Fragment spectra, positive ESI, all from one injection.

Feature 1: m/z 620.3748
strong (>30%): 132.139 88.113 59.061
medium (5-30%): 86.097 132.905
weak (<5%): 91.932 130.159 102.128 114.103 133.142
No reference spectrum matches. No confident formula. Fragments with one fitting formula: 132.139 C7H18NO+, 88.113 C5H14N+, 86.097 C5H12N+, 59.061 C2H7N2+. It comes off at 3.5 min.

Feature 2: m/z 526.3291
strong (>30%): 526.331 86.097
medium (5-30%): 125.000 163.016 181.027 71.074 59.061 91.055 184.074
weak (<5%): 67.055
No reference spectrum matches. Candidate ion formulas, none certain: C30H44N3O5+ 0.10. Fragments with one fitting formula: 91.055 C7H7+, 86.097 C5H12N+, 67.055 C5H7+, 59.061 C2H7N2+. It comes off at 3.5 min.

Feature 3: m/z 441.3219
strong (>30%): 89.061 315.181 [C16H27O6+] 121.065 [C8H9O+] 71.087 [C5H11+] 133.087 165.091 [C10H13O2+] 85.102 [C6H13+]
medium (5-30%): 57.071 [C4H9+] 59.061 88.113
[M+H]+ of C25H44O6; a weak lead is CCCCCCC(C)(C)c1ccc(OCCOCCOCCOCCOCCO)cc1 or something close to it. Estimated probability 0.51. It comes off at 3.5 min.
Candidates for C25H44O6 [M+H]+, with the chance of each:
CCCCCCC(C)(C)c1ccc(OCCOCCOCCOCCOCCO)cc1 (19%)
CCCCCCCCCc1ccc(OCCOCCOCCOCCOCCO)cc1 (13%)
none of these (68%)

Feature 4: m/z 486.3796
strong (>30%): 88.113 486.381 [precursor] 59.061
medium (5-30%): 89.061 89.116 441.322 [C25H45O6+ (C2H7N lost)] 71.087 [C5H11+] 315.182 [C16H27O6+] 133.086 121.065 [C8H9O+]
Tentative composition C27H52NO6+. Estimated probability 0.58. It comes off at 3.5 min.

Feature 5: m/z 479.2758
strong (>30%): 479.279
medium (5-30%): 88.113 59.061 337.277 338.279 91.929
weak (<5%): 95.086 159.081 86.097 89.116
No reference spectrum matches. No confident formula. Fragments with one fitting formula: 95.086 C7H11+, 88.113 C5H14N+, 86.097 C5H12N+, 59.061 C2H7N2+. It comes off at 3.5 min.

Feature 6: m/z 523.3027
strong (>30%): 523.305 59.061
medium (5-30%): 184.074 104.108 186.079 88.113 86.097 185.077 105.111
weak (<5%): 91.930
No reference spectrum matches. No confident formula. Fragments with one fitting formula: 104.108 C5H14NO+, 88.113 C5H14N+, 86.097 C5H12N+, 59.061 C2H7N2+. Commonly read as 104.108 (choline), though other structures fit. It comes off at 3.5 min.

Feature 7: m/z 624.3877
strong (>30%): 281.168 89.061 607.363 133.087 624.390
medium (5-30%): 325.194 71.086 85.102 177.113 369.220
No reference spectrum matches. Candidate ion formulas, none certain: C30H59NO10P+ 0.61. Assuming C30H59NO10P+: main product ions: 607.363 C30H56O10P+, 325.194 C18H30O3P+, 177.113 C8H17O4+, 133.087 C6H13O3+, 89.061 C4H9O2+, 85.102 C6H13+, 71.086 C5H11+. Precursor loses NH3 to 607.363. It comes off at 3.5 min.

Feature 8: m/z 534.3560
strong (>30%): 59.061 119.086 [C9H11+] 198.090 [C6H17NO4P+]
medium (5-30%): 534.357 [precursor] 88.113 [C5H14N+] 86.097 [C5H12N+] 104.108 [C5H14NO+] 102.129 [C6H16N+] 363.173 105.071 [C8H9+]
Tentative composition C27H53NO7P+. Class: Glycerophospholipids. Estimated probability 0.61. It comes off at 3.5 min.

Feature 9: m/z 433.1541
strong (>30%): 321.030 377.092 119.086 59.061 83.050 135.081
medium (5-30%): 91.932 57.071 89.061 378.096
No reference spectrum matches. Candidate ion formulas, none certain: C21H26N2O6P+ 0.20. Precursor loses C4H8 to 377.092. Fragments with one fitting formula: 119.086 C9H11+, 89.061 C4H9O2+, 59.061 C2H7N2+, 57.071 C4H9+. It comes off at 3.5 min.

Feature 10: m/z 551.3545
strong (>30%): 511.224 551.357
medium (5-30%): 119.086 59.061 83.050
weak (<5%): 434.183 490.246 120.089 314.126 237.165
Tentative composition C29H52NaO8+. Another ion of the same compound would help confirm this. Much of the strong signal is not assigned to this ion. It comes off at 3.4 min.

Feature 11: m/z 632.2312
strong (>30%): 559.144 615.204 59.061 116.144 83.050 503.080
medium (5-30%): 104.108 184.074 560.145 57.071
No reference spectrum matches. Candidate ion formulas, none certain: C26H38N3O15+ 0.39. Fragments with one fitting formula: 116.144 C7H18N+, 104.108 C5H14NO+, 83.050 C5H7O+, 59.061 C2H7N2+, 57.071 C4H9+. Commonly read as 104.108 (choline), though other structures fit. It comes off at 3.5 min.

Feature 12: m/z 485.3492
strong (>30%): 88.113 89.061
medium (5-30%): 71.086 [C5H11+] 121.065 [C8H9O+] 133.087 85.102 [C6H13+] 59.061 359.207 [C18H31O7+] 165.092 [C10H13O2+] 57.071 [C4H9+]
Ion formula C27H49O7+; adduct and structure open. Class: Benzene and substituted derivatives. Estimated probability 0.96. It comes off at 3.5 min.

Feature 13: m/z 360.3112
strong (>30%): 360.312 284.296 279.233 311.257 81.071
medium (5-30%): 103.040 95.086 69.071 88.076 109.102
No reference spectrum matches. No confident formula. Fragments with one fitting formula: 109.102 C8H13+, 103.040 C4H7O3+, 95.086 C7H11+, 88.076 C4H10NO+, 81.071 C6H9+, 69.071 C5H9+. It comes off at 3.5 min.

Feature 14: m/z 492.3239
strong (>30%): 251.047 [C12H12O4P+] 363.173 [C20H28O4P+] 59.061 475.299 [C28H44O4P+ (NH3 lost)] 307.111 [C16H20O4P+] 419.236 [C24H36O4P+ (C4H11N lost)]
medium (5-30%): 377.093 57.071 [C4H9+] 102.129 476.303
C28H47NO4P+; most likely C28H43O4P as [M+NH4]+. No structure assigned. Class: Organic phosphoric acids and derivatives. Estimated probability 0.86. It comes off at 3.5 min.
Candidates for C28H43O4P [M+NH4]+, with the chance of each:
bis(2,4-ditert-butylphenyl) hydrogen phosphate, CC(C)(C)c1ccc(OP(=O)(O)Oc2ccc(C(C)(C)C)cc2C(C)(C)C)c(C(C)(C)C)c1 (50%)
bis(3,5-ditert-butylphenyl) hydrogen phosphate, CC(C)(C)c1cc(OP(=O)(O)Oc2cc(C(C)(C)C)cc(C(C)(C)C)c2)cc(C(C)(C)C)c1 (4%)
bis(2,6-ditert-butylphenyl) hydrogen phosphate, CC(C)(C)c1cccc(C(C)(C)C)c1OP(=O)(O)Oc1c(C(C)(C)C)cccc1C(C)(C)C (4%)
bis(2,3-ditert-butylphenyl) hydrogen phosphate, CC(C)(C)c1cccc(OP(=O)(O)Oc2cccc(C(C)(C)C)c2C(C)(C)C)c1C(C)(C)C (4%)
none of these (38%)

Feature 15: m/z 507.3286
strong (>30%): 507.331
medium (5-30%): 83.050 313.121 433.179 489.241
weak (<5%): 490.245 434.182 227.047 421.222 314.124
Ion formula C27H48NaO7+; adduct and structure open. Another ion of the same compound would help confirm this. It comes off at 3.5 min.

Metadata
Source: Homo sapiens
Instrument: Q-Exactive
Preparation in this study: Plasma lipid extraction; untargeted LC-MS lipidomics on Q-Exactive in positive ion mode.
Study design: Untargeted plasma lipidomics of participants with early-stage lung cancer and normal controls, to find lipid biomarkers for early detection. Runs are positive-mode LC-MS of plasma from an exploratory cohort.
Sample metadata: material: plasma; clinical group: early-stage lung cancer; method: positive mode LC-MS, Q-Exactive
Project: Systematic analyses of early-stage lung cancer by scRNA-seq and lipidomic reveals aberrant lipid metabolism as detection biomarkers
